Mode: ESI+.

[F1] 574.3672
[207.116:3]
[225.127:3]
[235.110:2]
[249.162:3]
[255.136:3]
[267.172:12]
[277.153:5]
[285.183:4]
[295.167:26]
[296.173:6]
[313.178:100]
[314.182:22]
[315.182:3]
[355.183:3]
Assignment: Tentative composition C33H52NO7+. (p = 0.51). Eluted at 753 s.
Annotated peaks: 267.172 = C19H23O+; 295.167 = C20H23O2+; 313.178 = C20H25O3+

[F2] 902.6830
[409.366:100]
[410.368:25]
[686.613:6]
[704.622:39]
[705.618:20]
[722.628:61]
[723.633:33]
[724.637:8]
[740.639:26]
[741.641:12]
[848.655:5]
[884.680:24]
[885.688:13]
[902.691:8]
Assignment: Tentatively the lipid HexCer 44:2;O6 (C50H95NO12, [M+H]+). (p = 0.58). Eluted at 870 s.
Annotated peaks: 409.366 = C26H49O3+; 704.622 = C44H82NO5+ (loss of C6H14O7); 722.628 = C44H84NO6+ (loss of C6H12O6); 723.633 = C48H83O4+ (loss of C2H13NO8); 740.639 = C44H86NO7+ (loss of C6H10O5); 848.655 = C50H90NO9+ (loss of 3 H2O); 884.680 = C50H94NO11+ (loss of H2O); 902.691 = C50H96NO12+ (precursor)

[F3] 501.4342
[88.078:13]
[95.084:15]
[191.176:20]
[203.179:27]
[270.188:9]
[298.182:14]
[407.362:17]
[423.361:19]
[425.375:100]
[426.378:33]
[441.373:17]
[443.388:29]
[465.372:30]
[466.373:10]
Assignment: Unknown. Eluted at 838 s.

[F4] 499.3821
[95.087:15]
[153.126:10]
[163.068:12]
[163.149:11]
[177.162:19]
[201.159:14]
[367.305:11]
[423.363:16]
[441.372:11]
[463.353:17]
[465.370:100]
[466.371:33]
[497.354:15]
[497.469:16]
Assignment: Tentative composition C32H51O4+. This scan alone may not settle the call. Eluted at 844 s.

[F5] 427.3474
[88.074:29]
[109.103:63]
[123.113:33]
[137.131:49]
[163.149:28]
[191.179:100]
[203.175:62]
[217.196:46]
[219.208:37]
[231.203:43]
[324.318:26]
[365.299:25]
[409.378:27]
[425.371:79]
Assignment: Tentative composition C29H45O2+. What was isolated is the M+2 isotope of that ion. Eluted at 878 s.

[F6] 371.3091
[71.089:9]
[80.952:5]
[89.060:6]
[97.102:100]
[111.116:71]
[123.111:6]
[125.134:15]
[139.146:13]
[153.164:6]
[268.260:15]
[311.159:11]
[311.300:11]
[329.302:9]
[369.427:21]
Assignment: Low-mass fragments fit 153.164 C11H21+, 139.146 C10H19+, 111.116 C8H15+, 97.102 C7H13+, 89.060 C4H9O2+. Eluted at 866 s.

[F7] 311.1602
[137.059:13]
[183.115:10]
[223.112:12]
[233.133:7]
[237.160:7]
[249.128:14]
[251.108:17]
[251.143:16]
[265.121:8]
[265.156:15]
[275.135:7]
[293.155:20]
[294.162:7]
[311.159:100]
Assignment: Losses from the precursor: CH2O2 to 265.156, C2H2O3 to 237.160. Eluted at 856 s.

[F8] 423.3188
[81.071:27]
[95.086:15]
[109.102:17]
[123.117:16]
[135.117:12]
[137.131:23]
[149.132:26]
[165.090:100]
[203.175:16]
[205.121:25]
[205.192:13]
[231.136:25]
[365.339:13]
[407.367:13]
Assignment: Low-mass fragments fit 135.117 C10H15+, 123.117 C9H15+, 109.102 C8H13+, 95.086 C7H11+, 81.071 C6H9+. Candidate ion formulas, none certain: C24H43N2O4+ (84% of fragment height). Eluted at 861 s.

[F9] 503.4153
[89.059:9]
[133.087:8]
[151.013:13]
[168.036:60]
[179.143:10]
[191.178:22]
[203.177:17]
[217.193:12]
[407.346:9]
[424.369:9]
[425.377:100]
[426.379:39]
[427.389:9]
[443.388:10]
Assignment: Low-mass fragments fit 89.059 C4H9O2+. Eluted at 853 s.

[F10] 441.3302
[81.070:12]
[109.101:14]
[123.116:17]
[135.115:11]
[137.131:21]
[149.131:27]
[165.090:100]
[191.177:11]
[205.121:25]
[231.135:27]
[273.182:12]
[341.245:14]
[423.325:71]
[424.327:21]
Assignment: [M+H]+ of C29H44O3; a weak lead is Vatiquinone, CC(C)=CCCC(C)=CCCC(C)=CCCC(C)(O)CCC1=C(C)C(=O)C(C)=C(C)C1=O or something close to it. Likely class: Prenol lipids. (p = 0.51). Eluted at 844 s.
Structure candidates for C29H44O3 [M+H]+, most likely first: Vatiquinone, CC(C)=CCCC(C)=CCCC(C)=CCCC(C)(O)CCC1=C(C)C(=O)C(C)=C(C)C1=O (0.24); CC(C)=CCCC(C)=CCCC(C)=CCCC1(C)CCc2c(CO)c(O)c(C)c(C)c2O1 (0.05); 13'-hydroxy-alpha-tocotrienol, CC(=CCCC(C)=CCCC(C)=CCCC1(C)CCc2c(C)c(O)c(C)c(C)c2O1)CO (0.05); CCC(C)=CCCC(C)=CCCC(C)=CCC(C)(O)CCC1=C(C)C(=O)C(C)=C(C)C1=O (0.03); none of these (0.63)
Annotated peaks: 81.070 = C6H9+; 109.101 = C8H13+; 123.116 = C9H15+; 135.115 = C10H15+; 137.131 = C10H17+; 149.131 = C11H17+; 165.090 = C10H13O2+; 205.121 = C13H17O2+; 231.135 = C15H19O2+; 273.182 = C18H25O2+ (loss of C11H20O); 341.245 = C23H33O2+ (loss of C6H12O); 423.325 = C29H43O2+ (loss of H2O)

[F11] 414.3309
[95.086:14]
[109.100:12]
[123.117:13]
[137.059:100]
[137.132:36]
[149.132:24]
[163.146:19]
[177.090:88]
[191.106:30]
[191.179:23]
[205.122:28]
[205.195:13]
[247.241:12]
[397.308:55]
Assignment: [M+NH4]+ of C27H40O2; a weak lead is delta-Tocotrienol, CC(C)=CCCC(C)=CCCC(C)=CCCC1(C)CCc2cc(O)cc(C)c2O1 or something close to it. Likely class: Prenol lipids. (p = 0.69). Eluted at 847 s.
Structure candidates for C27H40O2 [M+NH4]+, most likely first: delta-Tocotrienol, CC(C)=CCCC(C)=CCCC(C)=CCCC1(C)CCc2cc(O)cc(C)c2O1 (0.13); CC(C)=CCCC(C)=CCCC(C)=CCCC1(C)CCc2cc(O)c(C)cc2O1 (0.05); CC(C)=CCCC(C)=CCCC(C)=CCCC1(C)CCc2c(ccc(O)c2C)O1 (0.04); CC(C)=CCCC(C)=CCCC(C)=CCCC1(C)CCc2c(C)ccc(O)c2O1 (0.03); none of these (0.75)
Annotated peaks: 95.086 = C7H11+; 109.100 = C8H13+; 123.117 = C9H15+; 137.059 = C8H9O2+; 137.132 = C10H17+; 149.132 = C11H17+; 163.146 = C12H19+; 177.090 = C11H13O2+; 191.106 = C12H15O2+; 191.179 = C14H23+; 205.122 = C13H17O2+; 205.195 = C15H25+; 247.241 = C18H31+ (loss of C9H13NO2); 397.308 = C27H41O2+ (loss of NH3)

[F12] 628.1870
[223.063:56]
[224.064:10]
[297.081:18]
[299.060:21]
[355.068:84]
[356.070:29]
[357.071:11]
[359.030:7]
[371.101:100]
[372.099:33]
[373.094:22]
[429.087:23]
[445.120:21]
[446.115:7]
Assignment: Reads as siloxane background ion. (p = 0.95). Eluted at 848 s.

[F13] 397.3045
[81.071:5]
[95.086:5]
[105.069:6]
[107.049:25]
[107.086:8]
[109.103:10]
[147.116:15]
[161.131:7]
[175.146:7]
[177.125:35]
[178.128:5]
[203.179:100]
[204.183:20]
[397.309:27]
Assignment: Low-mass fragments fit 109.103 C8H13+, 107.086 C8H11+, 95.086 C7H11+, 81.071 C6H9+. Candidate ion formulas, none certain: C22H41N2O4+ (90% of fragment height); C25H42NaO2+ (90% of fragment height). Eluted at 827 s.

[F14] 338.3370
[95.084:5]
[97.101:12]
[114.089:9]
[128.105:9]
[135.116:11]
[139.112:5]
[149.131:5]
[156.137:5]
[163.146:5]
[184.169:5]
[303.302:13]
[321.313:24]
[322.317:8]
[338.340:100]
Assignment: Losses from the precursor: NH3 to 321.313, H2O + NH3 to 303.302. Low-mass fragments fit 97.101 C7H13+. Eluted at 854 s.

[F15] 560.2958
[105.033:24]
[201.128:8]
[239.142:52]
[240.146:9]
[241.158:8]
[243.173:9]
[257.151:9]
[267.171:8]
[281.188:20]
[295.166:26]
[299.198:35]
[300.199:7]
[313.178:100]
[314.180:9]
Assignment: Candidate ion formulas, none certain: C27H47NO9P+ (100% of fragment height). Eluted at 769 s.

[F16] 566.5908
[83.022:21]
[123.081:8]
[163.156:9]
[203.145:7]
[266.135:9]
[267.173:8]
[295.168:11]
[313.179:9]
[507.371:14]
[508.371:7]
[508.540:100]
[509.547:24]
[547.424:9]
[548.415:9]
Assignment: Low-mass fragments fit 163.156 C6H19N4O+, 83.022 C3H3N2O+. Candidate ion formulas, none certain: C37H76NO2+ (50% of fragment height). Eluted at 903 s.

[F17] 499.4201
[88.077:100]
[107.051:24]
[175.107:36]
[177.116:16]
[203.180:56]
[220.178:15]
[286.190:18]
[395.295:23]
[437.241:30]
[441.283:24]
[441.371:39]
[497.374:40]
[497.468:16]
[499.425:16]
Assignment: Low-mass fragments fit 88.077 C4H10NO+. Eluted at 767 s.

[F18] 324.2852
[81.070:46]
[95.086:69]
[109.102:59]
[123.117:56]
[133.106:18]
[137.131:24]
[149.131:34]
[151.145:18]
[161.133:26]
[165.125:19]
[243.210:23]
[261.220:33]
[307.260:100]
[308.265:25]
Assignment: Losses from the precursor: NH3 to 307.260. Low-mass fragments fit 109.102 C8H13+, 95.086 C7H11+. Candidate ion formulas, none certain: C18H39NNaO2+ (89% of fragment height). Eluted at 814 s.

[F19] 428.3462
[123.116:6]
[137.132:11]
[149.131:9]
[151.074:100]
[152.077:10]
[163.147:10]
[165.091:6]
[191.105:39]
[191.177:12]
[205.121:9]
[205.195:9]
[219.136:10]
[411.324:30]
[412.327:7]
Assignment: Candidate ion formulas, none certain: C23H46N3O4+ (100% of fragment height). Eluted at 893 s.

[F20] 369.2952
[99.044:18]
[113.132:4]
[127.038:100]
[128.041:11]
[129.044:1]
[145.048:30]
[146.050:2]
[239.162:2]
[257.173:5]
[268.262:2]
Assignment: Ion C22H41O4+, likely [M+H]+ of C22H40O4; structure open. (p = 0.74). Eluted at 878 s.
Annotated peaks: 99.044 = C5H7O2+; 127.038 = C6H7O3+; 145.048 = C6H9O4+; 257.173 = C14H25O4+ (loss of C8H16)

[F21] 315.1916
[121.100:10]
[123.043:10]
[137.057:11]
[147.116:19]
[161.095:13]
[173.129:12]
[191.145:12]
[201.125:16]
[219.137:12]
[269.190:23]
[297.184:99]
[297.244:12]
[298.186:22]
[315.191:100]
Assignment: Tentative composition C20H27O3+. This scan alone may not settle the call. (p = 0.87). Eluted at 780 s.
Annotated peaks: 121.100 = C9H13+ (loss of C11H14O3); 123.043 = C7H7O2+ (loss of C13H20O); 147.116 = C11H15+ (loss of C9H12O3); 161.095 = C11H13O+ (loss of C9H14O2); 191.145 = C13H19O+ (loss of C7H8O2); 201.125 = C14H17O+ (loss of C6H10O2); 219.137 = C14H19O2+ (loss of C6H8O); 269.190 = C19H25O+ (loss of CH2O2); 297.184 = C20H25O2+ (loss of H2O); 315.191 = C20H27O3+ (precursor)

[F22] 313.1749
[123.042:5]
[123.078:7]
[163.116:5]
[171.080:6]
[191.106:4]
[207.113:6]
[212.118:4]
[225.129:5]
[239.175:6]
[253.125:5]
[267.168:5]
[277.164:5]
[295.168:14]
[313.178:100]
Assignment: Losses from the precursor: CH2O2 to 267.168, C2H2O3 to 239.175. Eluted at 883 s.

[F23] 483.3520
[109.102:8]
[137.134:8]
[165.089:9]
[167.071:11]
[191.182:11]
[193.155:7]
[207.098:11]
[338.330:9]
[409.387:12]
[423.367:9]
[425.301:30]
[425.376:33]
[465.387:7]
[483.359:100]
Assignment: Low-mass fragments fit 137.134 C10H17+, 109.102 C8H13+. Eluted at 853 s.

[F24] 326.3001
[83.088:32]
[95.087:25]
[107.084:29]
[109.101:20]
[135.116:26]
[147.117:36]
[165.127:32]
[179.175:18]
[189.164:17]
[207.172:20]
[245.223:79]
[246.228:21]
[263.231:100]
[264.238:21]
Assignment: Low-mass fragments fit 95.087 C7H11+. Eluted at 882 s.

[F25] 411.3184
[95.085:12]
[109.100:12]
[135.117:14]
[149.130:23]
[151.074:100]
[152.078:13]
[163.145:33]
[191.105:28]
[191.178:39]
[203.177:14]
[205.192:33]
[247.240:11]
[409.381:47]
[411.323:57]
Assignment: Low-mass fragments fit 135.117 C10H15+. Eluted at 894 s.

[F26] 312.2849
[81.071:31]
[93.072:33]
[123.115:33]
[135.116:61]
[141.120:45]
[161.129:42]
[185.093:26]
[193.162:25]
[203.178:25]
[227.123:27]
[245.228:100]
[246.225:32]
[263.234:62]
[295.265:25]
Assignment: Low-mass fragments fit 81.071 C6H9+. Eluted at 832 s.

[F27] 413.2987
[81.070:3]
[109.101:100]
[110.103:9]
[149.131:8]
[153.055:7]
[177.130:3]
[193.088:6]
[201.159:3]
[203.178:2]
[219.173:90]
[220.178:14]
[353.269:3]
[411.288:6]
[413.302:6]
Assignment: Candidate ion formulas, none certain: C22H41N2O5+ (87% of fragment height). Eluted at 810 s.

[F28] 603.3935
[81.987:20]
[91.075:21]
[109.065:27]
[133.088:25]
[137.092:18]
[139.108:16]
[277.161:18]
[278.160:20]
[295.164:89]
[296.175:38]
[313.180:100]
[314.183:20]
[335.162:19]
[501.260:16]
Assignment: Tentative composition C34H55N2O7+. Another ion of the same compound would help confirm this. (p = 0.77). Eluted at 760 s.
Annotated peaks: 91.075 = C4H11O2+; 109.065 = C7H9O+; 137.092 = C4H13N2O3+; 278.160 = C12H24NO6+; 295.164 = C15H23N2O4+; 313.180 = C20H25O3+; 335.162 = C17H23N2O5+

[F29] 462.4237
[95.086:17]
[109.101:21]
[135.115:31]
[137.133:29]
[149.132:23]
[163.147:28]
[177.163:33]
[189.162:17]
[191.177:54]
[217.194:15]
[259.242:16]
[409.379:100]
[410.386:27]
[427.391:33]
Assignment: Unknown. Eluted at 821 s.

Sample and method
Acquired on: Maxis II q-TOF
Preparation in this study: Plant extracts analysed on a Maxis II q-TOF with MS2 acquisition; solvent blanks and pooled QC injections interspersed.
Run type: pooled QC
Study: Various plant parts
MassIVE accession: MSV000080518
